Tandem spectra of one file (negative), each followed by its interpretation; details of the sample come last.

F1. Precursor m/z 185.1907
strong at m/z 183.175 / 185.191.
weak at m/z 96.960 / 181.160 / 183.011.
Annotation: C12H25O-; most likely C12H26O as [M-H]-. No structure assigned.

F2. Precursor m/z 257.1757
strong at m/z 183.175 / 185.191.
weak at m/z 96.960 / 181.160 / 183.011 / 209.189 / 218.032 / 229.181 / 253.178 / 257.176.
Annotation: [M-H]- of C14H26O4; a weak lead is 2-dodecoxy-2-oxoacetic acid, CCCCCCCCCCCCOC(=O)C(=O)O or something close to it. Class: Carboxylic acids and derivatives.
Peak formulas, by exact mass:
  m/z 257.176 precursor
  m/z 229.181 C13H25O3- (CO lost)
  m/z 185.191 C12H25O- (C2O3 lost)
  m/z 183.175 C12H23O- (C2H2O3 lost)
  m/z 181.160 C12H21O- (C2H4O3 lost)
Structure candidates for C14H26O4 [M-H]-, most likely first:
  2-dodecoxy-2-oxoacetic acid, CCCCCCCCCCCCOC(=O)C(=O)O, p=0.66
  2-dodecan-2-yloxy-2-oxoacetic acid, CCCCCCCCCCC(C)OC(=O)C(=O)O, p=0.04
  none of these, p=0.30

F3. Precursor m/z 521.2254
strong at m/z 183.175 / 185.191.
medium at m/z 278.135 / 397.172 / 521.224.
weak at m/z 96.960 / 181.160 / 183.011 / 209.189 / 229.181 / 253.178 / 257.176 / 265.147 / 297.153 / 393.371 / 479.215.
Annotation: Tentative composition C33H30FN2O3-.
